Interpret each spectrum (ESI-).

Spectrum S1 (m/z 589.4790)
major, above 25% of base peak: 521.4917 255.2317 [C16H31O2-] 589.4796 [C35H66NaO5- precursor] | minor, below 25%: 112.9850 [C2H2NaO4-] 281.2481 [C18H33O2-] 248.9600 248.8992 316.9456 585.4762 536.4789 237.2209 574.4023 545.1275 355.9537 79.8857 250.9094 432.4892
Annotation?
Tentative composition C35H66NaO5-. This ion alone may not settle the call. (p = 0.72). It comes off at 7.5 min. CE 35.

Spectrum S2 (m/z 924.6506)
major, above 25% of base peak: 924.6502 [C48H95NO13P- precursor] | minor, below 25%: 259.0210 [C6H12O9P-] 241.0108 [C6H10O8P-] 406.2556 466.8424 529.4117 [C30H57O7-] 499.8874 295.9360 152.9880 153.8699 116.8940 106.0483
What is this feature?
Probably PI-Cer 42:0;O4, C48H96NO13P, as [M-H]-. (p = 0.74). It comes off at 7.9 min. CE 35.

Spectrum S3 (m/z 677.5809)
major, above 25% of base peak: 395.3261 [C23H43N2O3-] 677.5820 [C41H77N2O5- precursor] 351.3364 [C22H43N2O-] | minor, below 25%: 131.0819 [C5H11N2O2-] 281.2474 [C18H33O2-] 393.3108 [C23H41N2O3-] 112.9849 661.1906 159.1897 240.1867
Annotation?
[M-H]- of C41H78N2O5; a weak lead is CCCCCCCCC=CCCCCCCCC(=O)OC(CCCCCCCCC)CCCCCCCC(=O)NC(CCCN)C(=O)O or something close to it. Class: Carboxylic acids and derivatives. (p = 0.52). It comes off at 7.9 min. CE 35.
Candidates for C41H78N2O5 [M-H]-, with the chance of each: CCCCCCCCC=CCCCCCCCC(=O)OC(CCCCCCCCC)CCCCCCCC(=O)NC(CCCN)C(=O)O, p=0.34; CCCCCCCCC=CCCCCCCCC(=O)OC(CCCCCCCCCCCCCCC)CC(=O)NC(CCCN)C(=O)O (in silico), p=0.06; none of these, p=0.60

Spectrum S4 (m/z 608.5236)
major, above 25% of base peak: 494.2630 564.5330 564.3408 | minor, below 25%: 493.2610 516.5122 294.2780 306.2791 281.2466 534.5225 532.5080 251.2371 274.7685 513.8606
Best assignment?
Composition C37H70NO5-; not identified further. A better scan would help confirm this. Much of the strong signal is not assigned to this ion. It comes off at 8.3 min. CE 35.

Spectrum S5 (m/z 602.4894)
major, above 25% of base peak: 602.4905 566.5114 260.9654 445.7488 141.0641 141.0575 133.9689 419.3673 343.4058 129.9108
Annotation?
Composition C34H69NO5P-; not identified further. This ion alone may not settle the call. It comes off at 7.1 min. CE 35.

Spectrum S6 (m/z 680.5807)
major, above 25% of base peak: 634.5756 [C40H76NO4- (CH2O2 lost)] | minor, below 25%: 350.3394 [C23H44NO-] 376.3566 [C25H46NO-] 116.8825 86.0802 84.9123 539.9429 130.9744 381.4236 516.6613
Which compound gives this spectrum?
Tentative composition C41H78NO6-. (p = 0.71). It comes off at 8.1 min. CE 35.

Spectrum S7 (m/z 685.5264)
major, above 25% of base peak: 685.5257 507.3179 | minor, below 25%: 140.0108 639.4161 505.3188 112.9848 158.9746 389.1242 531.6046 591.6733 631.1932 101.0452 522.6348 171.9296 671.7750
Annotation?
Composition C38H74N2O6P-; not identified further. It comes off at 7.2 min. CE 35.

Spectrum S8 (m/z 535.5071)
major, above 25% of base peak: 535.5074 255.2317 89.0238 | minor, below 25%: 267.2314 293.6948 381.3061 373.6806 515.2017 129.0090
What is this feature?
Ranked ion formulas (unconfirmed): C35H67O3- 0.53. If right, neutral C35H68O3, [M-H]-. Assuming C35H67O3-: fragment formulas: 267.2314 C17H31O2-, 255.2317 C16H31O2-, 89.0238 C3H5O3-. It comes off at 8.0 min. CE 35.

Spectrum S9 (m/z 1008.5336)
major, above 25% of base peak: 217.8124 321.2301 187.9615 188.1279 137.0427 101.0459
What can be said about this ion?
Tentative composition C53H79NNaO16-. This ion alone may not settle the call. It comes off at 7.5 min. CE 35.

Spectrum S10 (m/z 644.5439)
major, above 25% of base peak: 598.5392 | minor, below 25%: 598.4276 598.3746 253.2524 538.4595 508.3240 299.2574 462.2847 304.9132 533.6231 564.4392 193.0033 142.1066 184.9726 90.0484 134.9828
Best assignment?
Losses from the precursor: CH2O2 to 598.5392. It comes off at 7.7 min. CE 35.

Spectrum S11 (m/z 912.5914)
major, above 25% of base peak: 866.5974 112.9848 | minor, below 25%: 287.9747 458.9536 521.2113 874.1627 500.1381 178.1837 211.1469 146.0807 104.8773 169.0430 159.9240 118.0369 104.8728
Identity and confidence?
Tentative composition C47H88NNaO12P-. This ion alone may not settle the call. It comes off at 8.0 min. CE 35.

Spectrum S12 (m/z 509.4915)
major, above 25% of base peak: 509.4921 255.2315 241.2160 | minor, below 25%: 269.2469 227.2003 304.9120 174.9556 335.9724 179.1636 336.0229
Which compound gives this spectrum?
Ranked ion formulas (unconfirmed): C33H65O3- 0.73. If right, neutral C33H66O3, [M-H]-. Assuming C33H65O3-: fragments: 269.2469 C17H33O2-, 255.2315 C16H31O2-, 241.2160 C15H29O2-, 227.2003 C14H27O2-. It comes off at 7.8 min. CE 35.

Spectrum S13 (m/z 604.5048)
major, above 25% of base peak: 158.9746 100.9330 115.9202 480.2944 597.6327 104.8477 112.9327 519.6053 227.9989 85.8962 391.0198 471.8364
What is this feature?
Reads as inorganic or metal-containing ion. (p = 0.65). It comes off at 7.3 min. CE 35.

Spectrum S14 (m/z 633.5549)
major, above 25% of base peak: 587.4968 [C38H67O4- (CH6N2 lost)] 587.5489 [C38H71N2O2- (CH2O2 lost)] 633.5552 [C39H73N2O4- precursor] 215.1836 204.9691 220.9595 265.2800 228.1037 [C14H14NO2-]
Best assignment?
Tentative composition C39H73N2O4-. (p = 0.57) The spectrum may be mixed. It comes off at 7.2 min. CE 35.

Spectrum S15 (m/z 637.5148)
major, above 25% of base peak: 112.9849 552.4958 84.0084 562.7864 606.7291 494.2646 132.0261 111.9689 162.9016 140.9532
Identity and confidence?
Reads as inorganic or metal-containing ion. (p = 0.65). It comes off at 7.4 min. CE 35.

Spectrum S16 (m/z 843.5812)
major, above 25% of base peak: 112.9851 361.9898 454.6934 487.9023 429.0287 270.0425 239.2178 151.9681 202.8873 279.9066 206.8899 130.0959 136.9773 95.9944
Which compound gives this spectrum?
Tentative composition C43H85N2NaO10P-. This ion alone may not settle the call. It comes off at 7.5 min. CE 35.

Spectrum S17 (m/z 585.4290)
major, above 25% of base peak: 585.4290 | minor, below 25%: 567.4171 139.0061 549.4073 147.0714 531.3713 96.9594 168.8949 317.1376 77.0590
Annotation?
Losses from the precursor: H2O to 567.4171, 2 H2O to 549.4073. It comes off at 7.2 min. CE 35.

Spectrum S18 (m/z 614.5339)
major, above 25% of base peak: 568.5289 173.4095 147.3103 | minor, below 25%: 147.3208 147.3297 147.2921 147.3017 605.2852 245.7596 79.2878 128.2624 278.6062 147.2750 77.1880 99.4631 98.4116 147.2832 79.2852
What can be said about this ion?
Tentative composition C36H72NO6-. Much of the strong signal is not assigned to this ion. It comes off at 7.6 min. CE 35.

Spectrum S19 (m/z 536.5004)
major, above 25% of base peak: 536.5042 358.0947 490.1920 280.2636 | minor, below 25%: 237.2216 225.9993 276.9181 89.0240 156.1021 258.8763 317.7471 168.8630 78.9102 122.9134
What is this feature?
Composition C34H66NO3-; not identified further. Much of the strong signal is not assigned to this ion. It comes off at 7.7 min. CE 35.

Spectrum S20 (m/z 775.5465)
major, above 25% of base peak: 775.5466 [C42H80O10P- precursor] 281.2469 [C18H33O2-] 283.2625 [C18H35O2-] | minor, below 25%: 729.4814 715.5750 570.2003 393.3488 306.8913 250.2640 135.0424 142.1675 129.0033 [CH5O7-]
Annotation?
C42H80O10P-; most likely C42H81O10P as [M-H]-. No structure assigned. (p = 0.75). It comes off at 7.1 min. CE 35.

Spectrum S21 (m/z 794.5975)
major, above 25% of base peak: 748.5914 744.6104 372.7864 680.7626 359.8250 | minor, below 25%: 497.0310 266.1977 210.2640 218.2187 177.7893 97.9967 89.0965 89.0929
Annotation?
Losses from the precursor: CH2O2 to 748.5914. It comes off at 8.3 min. CE 35.

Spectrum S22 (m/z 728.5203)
major, above 25% of base peak: 267.2334 [C17H31O2-] 728.5260 [C40H75NO8P- precursor] 281.2491 [C18H33O2-] | minor, below 25%: 447.3817 [C29H51O3-] 446.3777 [C25H53NO3P-] 295.2650 [C19H35O2-] 100.9335 253.2170 [C16H29O2-] 115.9206 158.9755 112.9856 631.2667 239.0887 531.6579 94.9796 300.1153 465.7429 318.3138 [C22H40N-] 119.0497 [C8H7O-] 139.1670 200.8839 118.8780
Annotation?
Tentative composition C40H75NO8P-. The call may need more than this one scan. (p = 0.76). It comes off at 7.4 min. CE 35.

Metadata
Source: Homo sapiens
MS platform: Obitrap ID-X Tribrid
Decomposition stage: Skeletonised
Method: HILIC, negative ESI, metabolomics
Time: 219 days post-mortem
Clinical group: deceased body donor
Material: tibial bone
Dataset: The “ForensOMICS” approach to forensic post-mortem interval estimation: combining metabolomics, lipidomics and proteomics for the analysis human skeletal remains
